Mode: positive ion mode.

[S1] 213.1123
(195.102, 999) <C11H15O3+ loss of H2O>,
(107.086, 828) <C8H11+>,
(149.096, 778) <C10H13O+ loss of CH2O2 + H2O>,
(121.101, 680) <C9H13+ loss of C2H4O4>,
(167.107, 579) <C10H15O2+ loss of CH2O2>,
(153.091, 551) <C9H13O2+ loss of C2H4O2>,
(135.081, 537) <C9H11O+ loss of C2H6O3>,
(177.091, 532) <C11H13O2+ loss of 2 H2O>,
(93.070, 444) <C7H9+>,
(213.112, 443) <C11H17O4+ precursor>,
(139.075, 390) <C8H11O2+ loss of C3H6O2>,
(109.065, 320) <C7H9O+>,
(111.080, 303) <C7H11O+>,
(125.096, 272) <C8H13O+ loss of C3H4O3>,
(88.076, 266),
(123.080, 263) <C8H11O+ loss of C3H6O3>,
(95.086, 261) <C7H11+>,
(121.065, 254) <C8H9O+ loss of C3H8O3>,
(109.101, 239) <C8H13+>,
(81.070, 232) <C6H9+>,
(135.117, 216) <C10H15+ loss of CH2O4>,
(125.060, 215) <C7H9O2+ loss of C4H8O2>,
(195.137, 211),
(97.065, 211) <C6H9O+>,
(95.049, 207) <C6H7O+>,
(83.049, 196) <C5H7O+>,
(79.054, 192) <C6H7+>,
(131.086, 180) <C10H11+ loss of CH6O4>
Interpretation: Likely formula C11H16O4 ([M+H]+, ion C11H17O4+). Retention 887 s.

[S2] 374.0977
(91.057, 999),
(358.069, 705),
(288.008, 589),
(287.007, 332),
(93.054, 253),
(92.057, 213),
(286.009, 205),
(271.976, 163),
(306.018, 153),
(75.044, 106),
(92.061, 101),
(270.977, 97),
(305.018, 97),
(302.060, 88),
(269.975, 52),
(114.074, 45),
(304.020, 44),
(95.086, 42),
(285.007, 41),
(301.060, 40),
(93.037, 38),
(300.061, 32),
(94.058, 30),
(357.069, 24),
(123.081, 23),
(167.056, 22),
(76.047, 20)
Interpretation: Fragments with one fitting formula: 93.054 C3H9O3+, 75.044 C3H7O2+. Retention 677 s.

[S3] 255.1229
(195.101, 999) <C11H15O3+ loss of C2H4O2>,
(191.107, 920) <C12H15O2+ loss of CH2O2 + H2O>,
(237.111, 911),
(107.086, 899) <C8H11+>,
(177.091, 873) <C11H13O2+ loss of C2H6O3>,
(149.096, 858) <C10H13O+>,
(163.076, 783) <C10H11O2+ loss of C3H8O3>,
(135.081, 762) <C9H11O+>,
(93.070, 691) <C7H9+>,
(237.147, 691),
(121.101, 654) <C9H13+>,
(209.117, 644) <C12H17O3+ loss of CH2O2>,
(123.081, 601) <C8H11O+>,
(125.060, 599) <C7H9O2+>,
(255.120, 575) <C13H19O5+ precursor>,
(163.112, 573) <C11H15O+ loss of C2H4O4>,
(109.065, 552) <C7H9O+>,
(145.101, 524) <C11H13+>,
(95.086, 508) <C7H11+>,
(219.102, 500) <C13H15O3+ loss of 2 H2O>,
(219.138, 492),
(223.096, 478) <C12H15O4+ loss of CH4O>,
(121.065, 457) <C8H9O+>,
(81.070, 449) <C6H9+>,
(97.065, 448) <C6H9O+>,
(133.102, 441) <C10H13+>,
(177.128, 431) <C12H17O+ loss of CH2O4>,
(119.086, 422) <C9H11+>
Interpretation: Likely formula C13H18O5 ([M+H]+, ion C13H19O5+). Retention 829 s.

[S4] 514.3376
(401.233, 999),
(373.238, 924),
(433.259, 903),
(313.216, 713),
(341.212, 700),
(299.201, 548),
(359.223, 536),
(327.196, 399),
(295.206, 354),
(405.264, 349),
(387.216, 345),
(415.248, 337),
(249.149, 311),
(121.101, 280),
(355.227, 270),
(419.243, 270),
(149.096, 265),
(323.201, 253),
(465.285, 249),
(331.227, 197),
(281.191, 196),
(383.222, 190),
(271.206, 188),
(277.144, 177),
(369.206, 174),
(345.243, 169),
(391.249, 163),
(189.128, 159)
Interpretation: Ion formula C27H48NO8+; adduct and structure open. This scan alone may not settle the call. Retention 654 s.

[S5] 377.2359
(119.016, 999) <C4H7O2S+>,
(105.001, 570) <C3H5O2S+>,
(85.101, 174) <C6H13+>,
(89.060, 110),
(191.037, 110) <C7H11O4S+>,
(87.044, 102) <C4H7O2+>,
(195.123, 88) <C8H19O5+>,
(137.027, 61) <C4H9O3S+>,
(77.006, 55) <C2H5OS+>,
(133.086, 54),
(185.133, 38),
(332.213, 34),
(95.086, 31),
(345.208, 23),
(119.086, 22),
(81.070, 20)
Interpretation: Likely formula C19H36O5S ([M+H]+, ion C19H37O5S+). Likely class: Carboxylic acids and derivatives. Retention 653 s.

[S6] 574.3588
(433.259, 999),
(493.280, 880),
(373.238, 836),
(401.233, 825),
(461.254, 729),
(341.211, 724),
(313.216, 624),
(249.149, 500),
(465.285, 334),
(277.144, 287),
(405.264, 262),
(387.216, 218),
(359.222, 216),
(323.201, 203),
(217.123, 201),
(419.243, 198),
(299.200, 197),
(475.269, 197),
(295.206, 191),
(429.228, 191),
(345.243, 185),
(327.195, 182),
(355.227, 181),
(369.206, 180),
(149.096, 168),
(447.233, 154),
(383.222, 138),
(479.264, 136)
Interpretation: Fragments with one fitting formula: 149.096 C10H13O+. Retention 647 s.

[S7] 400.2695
(259.170, 999),
(319.191, 807) <C19H27O4+ loss of C2H11NO2>,
(291.196, 658) <C18H27O3+>,
(231.175, 604),
(245.154, 393),
(351.217, 271) <C20H31O5+ loss of CH7NO>,
(121.101, 264) <C9H13+>,
(241.159, 223),
(287.165, 223) <C18H23O3+>,
(217.159, 195) <C15H21O+>,
(305.175, 191) <C18H25O4+ loss of C3H13NO2>,
(213.164, 170) <C16H21+>,
(185.133, 143) <C14H17+>,
(277.180, 143),
(175.112, 142) <C12H15O+>,
(107.086, 129) <C8H11+>,
(273.149, 120),
(171.117, 107) <C13H15+>,
(273.185, 103) <C18H25O2+>,
(133.101, 101) <C10H13+>,
(157.101, 100) <C12H13+>,
(301.180, 99) <C19H25O3+ loss of C2H13NO3>,
(263.201, 98) <C17H27O2+>,
(203.107, 96) <C13H15O2+>,
(189.127, 94) <C13H17O+>,
(149.096, 81) <C10H13O+>,
(181.123, 78) <C11H17O2+>,
(147.117, 77) <C11H15+>
Interpretation: Tentative composition C21H38NO6+. Retention 640 s.

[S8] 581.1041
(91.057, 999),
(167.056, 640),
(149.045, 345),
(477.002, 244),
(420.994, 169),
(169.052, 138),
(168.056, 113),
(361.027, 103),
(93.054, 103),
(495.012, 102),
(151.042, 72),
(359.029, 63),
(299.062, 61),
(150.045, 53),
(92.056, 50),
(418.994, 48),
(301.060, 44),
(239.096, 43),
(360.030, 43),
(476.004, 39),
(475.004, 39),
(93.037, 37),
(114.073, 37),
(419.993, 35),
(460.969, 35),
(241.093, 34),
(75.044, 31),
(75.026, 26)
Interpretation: Fragments with one fitting formula: 168.056 C10H6N3+, 93.054 C3H9O3+. Retention 684 s.

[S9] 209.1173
(191.106, 999),
(209.118, 946) <C12H17O3+ precursor>,
(149.096, 899) <C10H13O+ loss of C2H4O2>,
(107.086, 876) <C8H11+>,
(121.101, 854) <C9H13+ loss of C3H4O3>,
(163.112, 815) <C11H15O+ loss of CH2O2>,
(135.080, 659) <C9H11O+ loss of C3H6O2>,
(145.101, 639) <C11H13+ loss of CH2O2 + H2O>,
(93.070, 520) <C7H9+>,
(191.143, 504),
(163.076, 502) <C10H11O2+ loss of C2H6O>,
(121.065, 457) <C8H9O+ loss of C4H8O2>,
(135.117, 448) <C10H15+ loss of C2H2O3>,
(109.065, 440) <C7H9O+>,
(109.101, 429) <C8H13+>,
(105.070, 406) <C8H9+>,
(149.060, 391) <C9H9O2+ loss of C3H8O>,
(119.086, 386) <C9H11+ loss of C3H6O3>,
(123.080, 383) <C8H11O+ loss of C4H6O2>,
(95.086, 367) <C7H11+>,
(133.101, 315) <C10H13+ loss of C2H4O3>,
(131.085, 307) <C10H11+ loss of C2H6O3>,
(149.133, 289),
(173.133, 282),
(91.054, 279) <C7H7+>,
(151.076, 276) <C9H11O2+ loss of C3H6O>,
(153.091, 272) <C9H13O2+ loss of C3H4O>,
(191.071, 269)
Interpretation: Ion formula C12H17O3+; adduct and structure open. Retention 872 s.

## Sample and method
Source given for the study: environmental samples
Acquired on: Q Exactive
Study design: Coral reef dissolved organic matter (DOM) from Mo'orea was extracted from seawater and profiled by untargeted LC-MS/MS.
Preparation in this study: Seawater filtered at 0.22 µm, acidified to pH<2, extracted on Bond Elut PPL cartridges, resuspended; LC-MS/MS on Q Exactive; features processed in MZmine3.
Method: Q Exactive LC-MS/MS, PPL extract
Setting: coral reef, Mo'orea
Material: seawater DOM (PPL extract)
Title: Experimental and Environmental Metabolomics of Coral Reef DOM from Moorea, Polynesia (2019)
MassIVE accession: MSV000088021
